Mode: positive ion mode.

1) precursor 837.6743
146.981 <12> = C2H5NaO4P+
184.072 <27>
185.075 <3>
614.619 <3>
654.611 <100>
778.602 <22> = C44H86NNaO6P+ (loss of C3H9N)
ID: Probably SM 42:1;O2, C47H95N2O6P, as [M+Na]+. Estimated probability 0.81. It comes off at 58.4 min.

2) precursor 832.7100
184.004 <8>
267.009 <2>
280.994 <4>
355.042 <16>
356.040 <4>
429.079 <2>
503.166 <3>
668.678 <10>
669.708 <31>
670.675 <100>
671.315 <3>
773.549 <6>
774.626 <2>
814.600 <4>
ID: Ion formula probably C48H96NO9+. What was isolated is the M+2 isotope of that ion. It comes off at 58.5 min.

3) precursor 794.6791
184.019 <29>
264.248 <43>
292.272 <5>
368.420 <3>
523.518 <2>
602.686 <4>
614.653 <100> = C43H84N+ (loss of C5H8O7)
615.630 <4>
616.676 <13>
632.675 <29>
653.601 <25> = C41H81O5+ (loss of C7H11NO2)
735.548 <8>
ID: Probably HexCer 42:1;O2, C48H93NO8, as [M+H-H2O]+. This scan alone may not settle the call. Estimated probability 0.85. It comes off at 58.3 min.

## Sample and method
Sample origin: Homo sapiens
Mass spectrometer: LTQ Orbitrap Velos
Preparation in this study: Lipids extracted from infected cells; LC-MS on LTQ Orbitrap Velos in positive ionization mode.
Sample: dose: MOI 5; time: 12 h post-infection; strain: 2B4; material: cells; method: lipidomics, positive ionization, LTQ Orbitrap Velos; treatment: icSARS-CoV delta ORF6 mutant infection
Project: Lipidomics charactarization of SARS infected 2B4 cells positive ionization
Keywords: proteomics
